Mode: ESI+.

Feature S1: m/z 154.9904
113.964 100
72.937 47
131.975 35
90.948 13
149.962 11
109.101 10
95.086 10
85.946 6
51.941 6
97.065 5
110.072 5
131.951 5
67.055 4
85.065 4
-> Reads as inorganic or metal-containing ion. (p = 0.80). RT = 3.1 min

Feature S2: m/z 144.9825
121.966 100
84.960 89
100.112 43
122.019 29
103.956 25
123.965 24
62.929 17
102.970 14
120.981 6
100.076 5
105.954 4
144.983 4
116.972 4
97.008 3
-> Reads as inorganic or metal-containing ion. (p = 0.80). RT = 3.2 min

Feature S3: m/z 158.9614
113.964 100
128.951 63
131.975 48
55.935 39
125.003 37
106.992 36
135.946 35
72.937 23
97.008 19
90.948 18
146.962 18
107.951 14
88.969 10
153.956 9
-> Reads as inorganic or metal-containing ion. (p = 0.80). RT = 3.0 min

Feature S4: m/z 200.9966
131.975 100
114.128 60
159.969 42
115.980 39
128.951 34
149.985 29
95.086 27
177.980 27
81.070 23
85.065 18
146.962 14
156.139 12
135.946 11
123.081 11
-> Reads as inorganic or metal-containing ion. This scan alone may not settle the call. (p = 0.78). RT = 3.5 min

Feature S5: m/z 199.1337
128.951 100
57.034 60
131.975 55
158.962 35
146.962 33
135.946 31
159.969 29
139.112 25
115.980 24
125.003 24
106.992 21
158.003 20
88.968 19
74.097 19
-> Ion formula probably C11H19O3+. Much of the strong signal is not assigned to this ion. RT = 3.1 min

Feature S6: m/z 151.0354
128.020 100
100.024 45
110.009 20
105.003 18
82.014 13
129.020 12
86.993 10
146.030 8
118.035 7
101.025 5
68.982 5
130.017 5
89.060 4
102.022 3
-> Probably not a sample metabolite as such: magnesium adduct ion, MgC5H7N2O2+. (p = 0.79). RT = 3.0 min

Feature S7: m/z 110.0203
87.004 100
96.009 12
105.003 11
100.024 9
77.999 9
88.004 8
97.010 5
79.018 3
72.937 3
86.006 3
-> Probably not a sample metabolite as such: magnesium adduct ion, MgC2H4N3O+. (p = 0.91). RT = 3.3 min

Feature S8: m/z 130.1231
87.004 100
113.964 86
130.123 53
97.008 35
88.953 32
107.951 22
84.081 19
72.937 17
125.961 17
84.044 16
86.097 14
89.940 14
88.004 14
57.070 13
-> Ion formula probably C7H16NO+. This scan alone may not settle the call. Much of the strong signal is not assigned to this ion. RT = 3.0 min

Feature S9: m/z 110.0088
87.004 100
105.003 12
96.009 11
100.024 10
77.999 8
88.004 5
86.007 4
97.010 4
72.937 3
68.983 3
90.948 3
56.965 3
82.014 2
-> Probably not a sample metabolite as such: magnesium adduct ion, MgC3H4NO2+. (p = 0.94). RT = 3.1 min

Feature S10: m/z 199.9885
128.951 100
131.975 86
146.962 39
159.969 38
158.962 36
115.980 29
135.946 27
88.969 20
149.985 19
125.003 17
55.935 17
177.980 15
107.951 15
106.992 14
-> Reads as inorganic or metal-containing ion. (p = 0.80). RT = 3.3 min

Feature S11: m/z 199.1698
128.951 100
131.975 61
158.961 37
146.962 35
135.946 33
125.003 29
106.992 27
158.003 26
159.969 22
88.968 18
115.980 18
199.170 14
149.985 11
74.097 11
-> C12H23O2+; most likely C12H22O2 as [M+H]+. No structure assigned. Much of the strong signal is not assigned to this ion. RT = 3.2 min

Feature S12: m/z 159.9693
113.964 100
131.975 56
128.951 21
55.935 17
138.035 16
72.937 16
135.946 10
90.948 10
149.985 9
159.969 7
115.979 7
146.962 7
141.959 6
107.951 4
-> Reads as inorganic or metal-containing ion. (p = 0.80). RT = 3.2 min

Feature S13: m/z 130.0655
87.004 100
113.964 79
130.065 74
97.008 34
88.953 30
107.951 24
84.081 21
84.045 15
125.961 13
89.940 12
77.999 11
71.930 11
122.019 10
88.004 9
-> Ion formula probably C9H8N+. This ion alone may not settle the call. Much of the strong signal is not assigned to this ion. RT = 3.1 min

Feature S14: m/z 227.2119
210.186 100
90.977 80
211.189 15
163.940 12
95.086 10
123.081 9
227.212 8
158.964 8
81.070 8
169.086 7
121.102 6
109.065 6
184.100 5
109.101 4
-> Ion formula probably C13H27N2O+. (p = 0.79). RT = 3.3 min.
Peak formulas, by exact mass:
m/z 81.070 C6H9+
m/z 95.086 C7H11+
m/z 109.065 C7H9O+
m/z 109.101 C8H13+
m/z 121.102 C9H13+
m/z 123.081 C8H11O+
m/z 210.186 C13H24NO+ (loss of NH3)
m/z 227.212 C13H27N2O+ (precursor)

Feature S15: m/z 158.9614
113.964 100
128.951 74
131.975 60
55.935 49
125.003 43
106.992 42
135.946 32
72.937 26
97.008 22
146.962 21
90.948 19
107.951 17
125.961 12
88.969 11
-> Reads as inorganic or metal-containing ion. (p = 0.80). RT = 3.4 min

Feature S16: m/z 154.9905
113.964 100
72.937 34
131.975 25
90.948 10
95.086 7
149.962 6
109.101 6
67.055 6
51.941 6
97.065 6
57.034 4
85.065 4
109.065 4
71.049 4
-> Probably not a sample metabolite as such: iron adduct ion, FeC4H7N2O+. (p = 0.96). RT = 3.4 min

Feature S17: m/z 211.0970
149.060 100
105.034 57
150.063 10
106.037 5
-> [M+H]+ of C11H14O4, probably 2-(2-Hydroxyethoxy)ethyl benzoate, O=C(OCCOCCO)c1ccccc1. (p = 0.76). RT = 3.2 min.
Candidates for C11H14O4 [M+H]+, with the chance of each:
2-(2-Hydroxyethoxy)ethyl benzoate, O=C(OCCOCCO)c1ccccc1 76%
other 24%
Peak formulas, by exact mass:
m/z 105.034 C7H5O+ benzoyl
m/z 149.060 C9H9O2+ (*CCOC(=O)c1ccccc1)

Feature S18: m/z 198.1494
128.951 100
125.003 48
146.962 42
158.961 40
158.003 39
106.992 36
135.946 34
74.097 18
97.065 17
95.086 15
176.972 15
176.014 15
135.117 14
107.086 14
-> Ion formula probably C11H20NO2+. This scan alone may not settle the call. Much of the strong signal is not assigned to this ion. RT = 3.2 min

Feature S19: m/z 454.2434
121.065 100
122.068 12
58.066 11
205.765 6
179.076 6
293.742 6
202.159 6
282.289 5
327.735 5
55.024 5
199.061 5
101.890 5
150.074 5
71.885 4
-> Fragments with one fitting formula: 121.065 C8H9O+, 58.066 C3H8N+. RT = 2.9 min

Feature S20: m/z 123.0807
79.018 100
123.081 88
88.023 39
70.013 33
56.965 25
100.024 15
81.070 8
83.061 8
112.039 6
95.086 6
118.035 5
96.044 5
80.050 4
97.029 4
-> C8H11O+; most likely C8H10O as [M+H]+. No structure assigned. RT = 3.3 min

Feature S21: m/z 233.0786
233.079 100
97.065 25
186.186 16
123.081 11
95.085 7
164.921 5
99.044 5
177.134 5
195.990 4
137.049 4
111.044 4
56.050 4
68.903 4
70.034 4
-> Ion formula probably C11H14NaO4+. This scan alone may not settle the call. (p = 0.69). RT = 3.2 min.
Candidates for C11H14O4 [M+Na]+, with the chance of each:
Dimethyl carbate, COC(=O)C1C2C=CC(C2)C1C(=O)OC 32%
other 68%
Peak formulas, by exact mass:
m/z 95.085 C7H11+
m/z 97.065 C6H9O+
m/z 99.044 C5H7O2+
m/z 111.044 C6H7O2+
m/z 123.081 C8H11O+
m/z 233.079 C11H14NaO4+ (precursor)

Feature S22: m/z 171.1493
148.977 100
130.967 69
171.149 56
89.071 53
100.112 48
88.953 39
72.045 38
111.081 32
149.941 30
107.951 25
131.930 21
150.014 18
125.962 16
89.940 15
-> Ion formula probably C9H19N2O+. Much of the strong signal is not assigned to this ion. RT = 3.3 min

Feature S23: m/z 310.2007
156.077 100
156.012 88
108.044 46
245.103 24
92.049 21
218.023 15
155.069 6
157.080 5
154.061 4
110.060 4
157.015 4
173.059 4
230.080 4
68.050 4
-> Ion formula probably C17H28NO4+. This scan alone may not settle the call. RT = 3.3 min

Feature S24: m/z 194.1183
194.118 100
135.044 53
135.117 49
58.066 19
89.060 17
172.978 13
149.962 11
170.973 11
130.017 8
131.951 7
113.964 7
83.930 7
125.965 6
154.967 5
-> Ion formula probably C11H16NO2+. (p = 0.66). RT = 3.0 min.
Candidates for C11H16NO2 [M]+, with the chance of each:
(3-carboxyphenyl)methyl-trimethylazanium, C[N+](C)(C)Cc1cccc(C(=O)O)c1 47%
(4-carboxyphenyl)methyl-trimethylazanium, C[N+](C)(C)Cc1ccc(C(=O)O)cc1 5%
other 48%
Peak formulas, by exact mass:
m/z 58.066 C3H8N+
m/z 135.044 C8H7O2+ (loss of C3H9N)
m/z 135.117 C10H15+ (loss of CHNO2)
m/z 194.118 C11H16NO2+ (precursor)

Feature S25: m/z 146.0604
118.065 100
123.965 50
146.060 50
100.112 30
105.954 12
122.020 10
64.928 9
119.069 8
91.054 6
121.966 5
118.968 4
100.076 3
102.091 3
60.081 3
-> The ion is C9H8NO+. RT = 2.9 min

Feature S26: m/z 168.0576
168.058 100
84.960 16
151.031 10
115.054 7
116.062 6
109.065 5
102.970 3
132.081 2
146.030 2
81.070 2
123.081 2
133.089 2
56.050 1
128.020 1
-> The ion is C9H11ClN+. This ion alone may not settle the call. RT = 3.0 min

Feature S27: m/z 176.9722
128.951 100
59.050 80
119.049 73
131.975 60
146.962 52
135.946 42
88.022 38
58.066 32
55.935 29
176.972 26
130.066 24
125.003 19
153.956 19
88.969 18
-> Probably not a sample metabolite as such: iron adduct ion, FeC3H7NO4+. (p = 0.91). RT = 3.1 min

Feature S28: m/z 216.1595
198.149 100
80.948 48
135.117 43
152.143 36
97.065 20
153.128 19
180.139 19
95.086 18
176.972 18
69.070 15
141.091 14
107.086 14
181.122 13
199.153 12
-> C11H22NO3+; most likely C11H21NO3 as [M+H]+. No structure assigned. (p = 0.85). RT = 3.2 min.
Candidates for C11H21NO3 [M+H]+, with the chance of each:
11-amino-11-oxoundecanoic acid, NC(=O)CCCCCCCCCC(=O)O (in silico) 17%
other 83%
Peak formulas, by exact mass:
m/z 69.070 C5H9+
m/z 95.086 C7H11+
m/z 97.065 C6H9O+
m/z 107.086 C8H11+
m/z 135.117 C10H15+ (loss of CH7NO3)
m/z 141.091 C8H13O2+ (loss of C3H9NO)
m/z 152.143 C10H18N+ (loss of CH2O2 + H2O)
m/z 153.128 C10H17O+ (loss of CH5NO2)
m/z 180.139 C11H18NO+ (loss of 2 H2O)
m/z 181.122 C11H17O2+ (loss of H2O + NH3)
m/z 198.149 C11H20NO2+ (loss of H2O)

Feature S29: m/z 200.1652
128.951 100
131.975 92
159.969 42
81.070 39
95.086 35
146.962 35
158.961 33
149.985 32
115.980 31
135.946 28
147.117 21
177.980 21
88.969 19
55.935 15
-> C11H22NO2+; most likely C11H18O2 as [M+NH4]+. No structure assigned. Much of the strong signal is not assigned to this ion. RT = 3.4 min
